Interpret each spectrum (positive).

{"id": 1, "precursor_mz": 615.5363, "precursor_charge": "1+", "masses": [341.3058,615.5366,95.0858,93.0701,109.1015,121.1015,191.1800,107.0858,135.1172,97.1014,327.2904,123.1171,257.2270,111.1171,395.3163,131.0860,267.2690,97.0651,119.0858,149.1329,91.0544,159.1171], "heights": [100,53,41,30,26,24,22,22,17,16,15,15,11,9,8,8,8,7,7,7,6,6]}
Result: Peaks explained: 341.3058 C21H41O3+, 191.1800 C14H23+, 121.1015 C9H13+, 109.1015 C8H13+, 95.0858 C7H11+, 93.0701 C7H9+. Ion formula probably C40H71O4+. Likely class: Glycerolipids. (p = 0.87). Eluted at 1064 s.

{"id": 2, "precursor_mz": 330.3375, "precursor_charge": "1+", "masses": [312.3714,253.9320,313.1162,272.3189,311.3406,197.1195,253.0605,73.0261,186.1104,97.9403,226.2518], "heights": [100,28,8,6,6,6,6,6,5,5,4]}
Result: Ion formula probably C20H44NO2+. Much of the strong signal is not assigned to this ion. Eluted at 1068 s.

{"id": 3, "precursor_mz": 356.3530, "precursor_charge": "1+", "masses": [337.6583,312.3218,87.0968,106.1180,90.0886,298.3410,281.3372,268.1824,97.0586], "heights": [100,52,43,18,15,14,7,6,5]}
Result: Ion formula probably C22H46NO2+. Much of the strong signal is not assigned to this ion. Eluted at 1071 s.

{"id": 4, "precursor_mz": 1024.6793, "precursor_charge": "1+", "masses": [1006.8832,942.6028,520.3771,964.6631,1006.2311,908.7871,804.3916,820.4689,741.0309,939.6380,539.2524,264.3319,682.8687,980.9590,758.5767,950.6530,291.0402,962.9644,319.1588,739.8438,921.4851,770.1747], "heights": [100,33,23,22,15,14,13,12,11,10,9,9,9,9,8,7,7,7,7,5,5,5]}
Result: Ion formula probably C52H98NO18+. This scan alone may not settle the call. Much of the strong signal is not assigned to this ion. Eluted at 1074 s.

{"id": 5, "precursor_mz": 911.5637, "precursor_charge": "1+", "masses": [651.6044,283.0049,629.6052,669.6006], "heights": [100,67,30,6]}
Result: Ion formula probably C49H84O13P+. This scan alone may not settle the call. Eluted at 1081 s.

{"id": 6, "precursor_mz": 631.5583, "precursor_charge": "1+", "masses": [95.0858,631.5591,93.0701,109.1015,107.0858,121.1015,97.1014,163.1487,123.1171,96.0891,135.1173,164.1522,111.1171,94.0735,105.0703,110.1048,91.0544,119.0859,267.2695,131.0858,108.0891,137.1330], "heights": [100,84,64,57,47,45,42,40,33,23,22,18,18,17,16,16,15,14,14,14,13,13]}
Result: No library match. Candidate ion formulas, none certain: C43H71N2O+ (81% of fragment height). By mass alone: 109.1015 C8H13+, 95.0858 C7H11+, 93.0701 C7H9+. Eluted at 1085 s.

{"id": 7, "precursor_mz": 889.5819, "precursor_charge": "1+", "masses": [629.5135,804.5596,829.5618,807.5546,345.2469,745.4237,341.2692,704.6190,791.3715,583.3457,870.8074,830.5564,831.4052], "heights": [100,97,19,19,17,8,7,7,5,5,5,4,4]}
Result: A weak lead: PI 38:3, C47H85O13P, [M+H]+. This scan alone may not settle the call. (p = 0.69). Eluted at 1091 s.

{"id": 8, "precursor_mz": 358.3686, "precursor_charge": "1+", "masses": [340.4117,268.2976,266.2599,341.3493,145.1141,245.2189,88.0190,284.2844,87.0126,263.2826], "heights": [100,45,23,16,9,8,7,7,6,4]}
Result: Ion formula probably C22H48NO2+. Eluted at 1092 s.

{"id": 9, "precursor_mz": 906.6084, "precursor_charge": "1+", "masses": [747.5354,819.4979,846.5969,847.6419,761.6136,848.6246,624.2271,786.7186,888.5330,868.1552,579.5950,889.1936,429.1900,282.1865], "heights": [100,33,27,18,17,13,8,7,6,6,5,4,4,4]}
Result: A weak lead: PI 38:3, C47H85O13P, [M+NH4]+. This scan alone may not settle the call. (p = 0.69). Eluted at 1096 s.

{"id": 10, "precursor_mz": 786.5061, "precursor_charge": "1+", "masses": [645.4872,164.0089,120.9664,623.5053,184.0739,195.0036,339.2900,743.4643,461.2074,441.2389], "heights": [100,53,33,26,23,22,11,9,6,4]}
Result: Ion formula probably C43H74NNaO8P+. Likely class: Glycerophospholipids. (p = 0.80). Eluted at 1096 s.

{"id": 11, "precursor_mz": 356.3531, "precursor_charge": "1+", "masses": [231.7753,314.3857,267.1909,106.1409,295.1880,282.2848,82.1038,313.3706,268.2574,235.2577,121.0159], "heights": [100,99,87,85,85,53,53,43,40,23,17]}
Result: Ion formula probably C22H46NO2+. Much of the strong signal is not assigned to this ion. Eluted at 1098 s.

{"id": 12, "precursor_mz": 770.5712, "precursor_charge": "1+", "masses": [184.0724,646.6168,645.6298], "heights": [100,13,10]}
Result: Composition C43H81NO8P+; not identified further. Eluted at 1100 s.

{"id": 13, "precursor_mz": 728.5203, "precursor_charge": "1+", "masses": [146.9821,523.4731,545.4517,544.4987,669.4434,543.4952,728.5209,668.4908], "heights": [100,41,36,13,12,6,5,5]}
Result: Likely formula C38H76NO8P ([M+Na]+, ion C38H76NNaO8P+). Likely class: Glycerophospholipids. (p = 0.90). Eluted at 1109 s.

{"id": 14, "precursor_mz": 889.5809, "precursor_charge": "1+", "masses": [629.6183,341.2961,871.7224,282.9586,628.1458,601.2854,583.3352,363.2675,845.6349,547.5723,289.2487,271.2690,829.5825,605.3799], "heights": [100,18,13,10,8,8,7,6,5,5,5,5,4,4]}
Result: A weak lead: PI 38:3, C47H85O13P, [M+H]+. This scan alone may not settle the call. (p = 0.69). Eluted at 1119 s.

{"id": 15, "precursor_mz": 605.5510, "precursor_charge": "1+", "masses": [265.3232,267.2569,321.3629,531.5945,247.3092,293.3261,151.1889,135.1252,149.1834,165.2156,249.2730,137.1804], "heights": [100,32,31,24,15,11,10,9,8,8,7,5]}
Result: Composition C39H73O4+; not identified further. This scan alone may not settle the call. Much of the strong signal is not assigned to this ion. Eluted at 1127 s.

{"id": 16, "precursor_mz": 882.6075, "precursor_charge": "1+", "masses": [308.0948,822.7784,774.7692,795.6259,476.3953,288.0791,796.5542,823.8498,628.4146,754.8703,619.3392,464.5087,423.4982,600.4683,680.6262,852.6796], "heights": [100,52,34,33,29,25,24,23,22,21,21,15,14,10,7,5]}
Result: Ion formula probably C45H89NO13P+. Another ion of the same compound would help confirm this. Eluted at 1129 s.

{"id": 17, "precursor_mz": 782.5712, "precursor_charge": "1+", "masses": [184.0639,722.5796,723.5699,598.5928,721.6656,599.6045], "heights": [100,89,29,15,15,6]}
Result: Ion formula probably C44H81NO8P+. This scan alone may not settle the call. Eluted at 1130 s.

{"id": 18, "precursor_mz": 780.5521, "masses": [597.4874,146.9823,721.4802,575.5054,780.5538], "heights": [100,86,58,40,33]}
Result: Likely formula C42H80NO8P ([M+Na]+, ion C42H80NNaO8P+). Likely class: Glycerophospholipids. (p = 0.83). Eluted at 1132 s.

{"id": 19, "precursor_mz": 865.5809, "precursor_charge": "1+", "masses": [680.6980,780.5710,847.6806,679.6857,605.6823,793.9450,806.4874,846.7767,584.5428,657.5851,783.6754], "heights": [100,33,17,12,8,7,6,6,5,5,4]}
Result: Ion formula probably C45H86O13P+. Another ion of the same compound would help confirm this. Much of the strong signal is not assigned to this ion. Eluted at 1133 s.

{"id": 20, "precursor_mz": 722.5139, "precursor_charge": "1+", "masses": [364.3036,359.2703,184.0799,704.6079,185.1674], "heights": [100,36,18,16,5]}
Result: Ion formula probably C41H73NO7P+. This scan alone may not settle the call. Eluted at 1141 s.

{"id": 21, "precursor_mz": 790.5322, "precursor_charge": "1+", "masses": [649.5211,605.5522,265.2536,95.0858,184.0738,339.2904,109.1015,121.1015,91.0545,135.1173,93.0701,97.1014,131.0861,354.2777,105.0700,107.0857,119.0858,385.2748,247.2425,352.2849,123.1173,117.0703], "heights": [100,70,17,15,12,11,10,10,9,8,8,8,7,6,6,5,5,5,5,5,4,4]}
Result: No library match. Formula: undetermined. By mass alone: 121.1015 C9H13+, 109.1015 C8H13+, 95.0858 C7H11+. Eluted at 1148 s.

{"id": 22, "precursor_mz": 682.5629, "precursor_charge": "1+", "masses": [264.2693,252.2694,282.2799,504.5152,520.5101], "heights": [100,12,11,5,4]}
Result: Likely the lipid HexCer 34:1;O2 (C40H77NO8, [M+H-H2O]+). (p = 0.81). Eluted at 1152 s.

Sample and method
Organism: Homo sapiens
MS platform: LTQ Orbitrap Velos
Study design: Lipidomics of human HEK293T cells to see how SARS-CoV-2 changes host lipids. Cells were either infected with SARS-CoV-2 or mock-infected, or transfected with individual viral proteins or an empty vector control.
Strain: HEK293T
Material: cells
Time: 48 h
Dataset: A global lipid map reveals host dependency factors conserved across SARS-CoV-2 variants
